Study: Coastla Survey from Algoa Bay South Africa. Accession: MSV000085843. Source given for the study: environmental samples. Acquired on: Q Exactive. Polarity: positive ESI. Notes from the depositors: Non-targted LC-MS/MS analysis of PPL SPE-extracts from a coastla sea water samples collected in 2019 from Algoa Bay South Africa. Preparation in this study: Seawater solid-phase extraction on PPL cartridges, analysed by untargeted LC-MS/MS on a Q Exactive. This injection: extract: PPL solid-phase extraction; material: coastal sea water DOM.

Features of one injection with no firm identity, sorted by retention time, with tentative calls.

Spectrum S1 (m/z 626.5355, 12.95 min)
296.2585:999[C18H34NO2+] 278.2480:382[C18H32NO+] 590.5142:290[C37H68NO4+] 608.5245:190[C37H70NO5+] 110.0604:164[C6H8NO+] 114.0553:149[C5H8NO2+] 84.0450:132[C4H6NO+] 81.0706:102[C6H9+] 95.0861:97[C7H11+] 102.0554:85[C4H8NO2+] 93.0704:84[C7H9+] 112.0760:83[C6H10NO+] 98.0606:80[C5H8NO+] 109.1016:70[C8H13+] 132.0658:67[C5H10NO3+] 314.2691:60[C18H36NO3+] 107.0858:51[C8H11+] 279.2315:46[C18H31O2+] 121.1016:46[C9H13+] 83.0863:45[C6H11+] 115.0870:44 97.1017:43[C7H13+] 219.2111:39 121.0651:39 243.2113:33 135.0804:32 123.1174:32 135.1167:31 261.2219:27 124.0759:26 79.0548:26 137.1326:25 426.3215:24 86.0606:24 82.0656:24 128.0710:23
ID: Tentatively the lipid Cer 37:2;O5 (C37H71NO6, [M+H]+).

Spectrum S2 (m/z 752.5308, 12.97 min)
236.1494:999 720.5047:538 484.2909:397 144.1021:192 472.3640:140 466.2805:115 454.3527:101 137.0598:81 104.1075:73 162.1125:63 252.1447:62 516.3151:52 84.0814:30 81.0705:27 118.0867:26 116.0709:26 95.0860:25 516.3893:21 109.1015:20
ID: Precursor loses CH4O to 720.5047. Tentative formulas, best first: C42H74NO10+ (score 0.89, explains 96%). If right, neutral C42H73NO10, [M+H]+. If C42H74NO10+: peaks explained: 720.5047 C41H70NO9+, 484.2909 C25H42NO8+, 472.3640 C26H50NO6+, 466.2805 C25H40NO7+, 454.3527 C26H48NO5+, 252.1447 C10H22NO6+, 236.1494 C10H22NO5+, 162.1125 C7H16NO3+, 144.1021 C7H14NO2+, 137.0598 C8H9O2+, 104.1075 C5H14NO+. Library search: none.

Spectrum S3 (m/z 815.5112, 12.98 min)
815.5083:999[C51H67N4O5+ precursor] 593.3130:843[C36H41N4O4+] 611.3228:835[C36H43N4O5+] 592.3040:239[C36H40N4O4+•] 567.2963:225[C34H39N4O4+] 610.3160:200[C36H42N4O5+•] 81.0706:181[C6H9+] 95.0863:177[C7H11+] 549.2890:171 577.2817:131[C35H37N4O4+] 121.1015:119[C9H13+] 109.1015:97[C8H13+] 135.1169:95[C10H15+] 151.0756:92[C9H11O2+] 565.2823:86[C34H37N4O4+] 575.3023:85[C36H39N4O3+] 566.2880:69 93.0705:68[C7H9+] 563.4674:68 595.3220:68[C42H43O3+] 79.0547:60[C6H7+] 107.0859:56[C8H11+] 589.4808:55 83.0862:53[C6H11+] 155.1074:51[C9H15O2+] 523.2700:48[C32H35N4O3+] 797.4974:47 123.1170:46[C9H15+] 105.0701:43[C8H9+] 314.2773:43 313.2740:41[C19H37O3+] 119.0852:41[C9H11+] 594.3220:39[C38H44NO5+] 145.1014:38[C11H13+] 547.4731:38 552.2753:38[C35H38NO5+]
ID: C51H67N4O5+; most likely C51H66N4O5 as [M+H]+. No structure assigned.

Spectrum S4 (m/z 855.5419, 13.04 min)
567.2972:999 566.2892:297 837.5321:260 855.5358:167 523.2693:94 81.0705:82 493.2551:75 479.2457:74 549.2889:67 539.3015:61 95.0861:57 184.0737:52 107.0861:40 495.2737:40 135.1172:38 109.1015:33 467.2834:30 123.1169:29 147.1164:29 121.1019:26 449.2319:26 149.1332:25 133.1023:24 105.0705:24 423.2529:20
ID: Precursor loses H2O to 837.5321. Fragments with one fitting formula: 95.0861 C7H11+, 81.0705 C6H9+. Formula: undetermined. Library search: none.

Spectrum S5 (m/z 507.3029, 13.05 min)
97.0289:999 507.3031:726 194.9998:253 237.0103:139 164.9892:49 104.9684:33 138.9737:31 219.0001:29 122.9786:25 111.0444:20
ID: Fragments with one fitting formula: 97.0289 C5H5O2+. Tentative formulas, best first: C22H43N4O9+ (score 0.31, explains 78%). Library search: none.

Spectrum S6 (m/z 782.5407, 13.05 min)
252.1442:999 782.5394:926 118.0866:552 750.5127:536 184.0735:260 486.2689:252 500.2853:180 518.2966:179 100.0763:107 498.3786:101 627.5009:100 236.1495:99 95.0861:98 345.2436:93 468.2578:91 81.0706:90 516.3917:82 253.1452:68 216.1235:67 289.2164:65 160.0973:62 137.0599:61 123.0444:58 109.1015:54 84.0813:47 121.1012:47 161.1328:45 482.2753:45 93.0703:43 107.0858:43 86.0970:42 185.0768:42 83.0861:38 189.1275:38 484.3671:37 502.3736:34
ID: Fragments with one fitting formula: 160.0973 C7H14NO3+, 123.0444 C7H7O2+, 118.0866 C5H12NO2+, 109.1015 C8H13+, 100.0763 C5H10NO+, 95.0861 C7H11+, 81.0706 C6H9+. Formula: undetermined. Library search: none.

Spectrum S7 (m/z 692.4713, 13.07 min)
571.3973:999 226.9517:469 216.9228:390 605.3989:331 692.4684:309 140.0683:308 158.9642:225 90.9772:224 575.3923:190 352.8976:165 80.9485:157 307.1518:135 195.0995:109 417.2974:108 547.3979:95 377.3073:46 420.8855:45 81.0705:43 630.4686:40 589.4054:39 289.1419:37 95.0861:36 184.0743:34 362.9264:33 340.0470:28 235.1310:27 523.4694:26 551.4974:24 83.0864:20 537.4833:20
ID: Ion formula probably C37H67NNaO9+. This spectrum alone may not be enough to confirm it.
